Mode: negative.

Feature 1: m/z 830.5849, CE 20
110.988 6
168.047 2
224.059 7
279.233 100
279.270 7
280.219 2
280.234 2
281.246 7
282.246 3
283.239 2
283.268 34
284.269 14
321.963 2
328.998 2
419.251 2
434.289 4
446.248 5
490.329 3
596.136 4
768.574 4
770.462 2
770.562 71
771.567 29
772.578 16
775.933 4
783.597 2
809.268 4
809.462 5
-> The ion is C45H85NO10P-. A better scan would help confirm this. Some main peaks are unassigned, so the spectrum may be mixed. Retention time: 283 s.

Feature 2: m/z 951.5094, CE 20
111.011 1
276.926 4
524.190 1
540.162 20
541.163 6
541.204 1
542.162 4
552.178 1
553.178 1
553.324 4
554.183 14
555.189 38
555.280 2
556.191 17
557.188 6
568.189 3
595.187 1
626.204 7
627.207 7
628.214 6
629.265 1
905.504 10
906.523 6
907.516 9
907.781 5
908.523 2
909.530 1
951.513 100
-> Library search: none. No confident formula. Neutral losses: CO2 to 907.516, CH2O2 to 905.504. Retention time: 284 s.

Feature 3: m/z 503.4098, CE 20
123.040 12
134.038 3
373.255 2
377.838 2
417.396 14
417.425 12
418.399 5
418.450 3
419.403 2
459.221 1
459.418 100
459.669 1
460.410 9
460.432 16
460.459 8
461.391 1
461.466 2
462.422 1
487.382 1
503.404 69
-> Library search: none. Formula candidates: C32H55O4- (score 0.30, explains 35%). Neutral losses: CO2 to 459.418. Retention time: 285 s.

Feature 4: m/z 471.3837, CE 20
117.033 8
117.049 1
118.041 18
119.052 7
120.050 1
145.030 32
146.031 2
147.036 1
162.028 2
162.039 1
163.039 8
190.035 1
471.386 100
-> The ion is C31H51O3-. Class: Cinnamic acids and derivatives. A better scan would help confirm this. (p = 0.94). Retention time: 289 s.

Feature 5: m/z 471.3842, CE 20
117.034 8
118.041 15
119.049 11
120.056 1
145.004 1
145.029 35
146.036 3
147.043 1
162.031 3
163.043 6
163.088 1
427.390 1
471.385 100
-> The ion is C31H51O3-. Class: Cinnamic acids and derivatives. A better scan would help confirm this. (p = 0.94). Retention time: 290 s.

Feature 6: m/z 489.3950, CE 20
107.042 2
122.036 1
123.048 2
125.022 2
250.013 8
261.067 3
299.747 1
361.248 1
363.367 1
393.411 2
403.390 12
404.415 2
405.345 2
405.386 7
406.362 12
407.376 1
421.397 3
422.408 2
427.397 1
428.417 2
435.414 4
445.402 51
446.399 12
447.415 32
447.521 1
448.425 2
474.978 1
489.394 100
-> Best ion formula, uncertain: C31H53O4-. (p = 0.57). Retention time: 290 s.

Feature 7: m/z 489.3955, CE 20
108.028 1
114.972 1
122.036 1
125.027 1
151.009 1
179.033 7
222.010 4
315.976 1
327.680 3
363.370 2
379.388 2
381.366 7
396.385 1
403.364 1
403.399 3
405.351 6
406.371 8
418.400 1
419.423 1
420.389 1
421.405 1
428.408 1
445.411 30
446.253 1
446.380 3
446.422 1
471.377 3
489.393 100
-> The ion is C31H53O4-. This ion alone may not settle the call. Retention time: 291 s.

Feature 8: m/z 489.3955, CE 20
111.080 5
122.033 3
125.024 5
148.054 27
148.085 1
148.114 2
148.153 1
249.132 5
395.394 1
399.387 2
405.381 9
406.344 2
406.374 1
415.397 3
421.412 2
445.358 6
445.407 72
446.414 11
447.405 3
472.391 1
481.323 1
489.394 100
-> Best ion formula, uncertain: C31H53O4-. (p = 0.55). Retention time: 291 s.
Structure candidates for C31H54O4 [M-H]-, most likely first: (2-hydroxy-3,4,5-trioctylphenyl) hydrogen carbonate, CCCCCCCCc1cc(OC(=O)O)c(O)c(CCCCCCCC)c1CCCCCCCC (0.08); (2,3,4,5-tetrahexyl-6-hydroxyphenyl) hydrogen carbonate, CCCCCCc1c(O)c(OC(=O)O)c(CCCCCC)c(CCCCCC)c1CCCCCC (0.06); not listed (0.86)

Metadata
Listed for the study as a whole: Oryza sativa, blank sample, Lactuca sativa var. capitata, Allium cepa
MS platform: Waters Xevo G2 Q-Tof
Sample metadata: tissue: calyx; organism: Fragaria x ananassa
Dataset: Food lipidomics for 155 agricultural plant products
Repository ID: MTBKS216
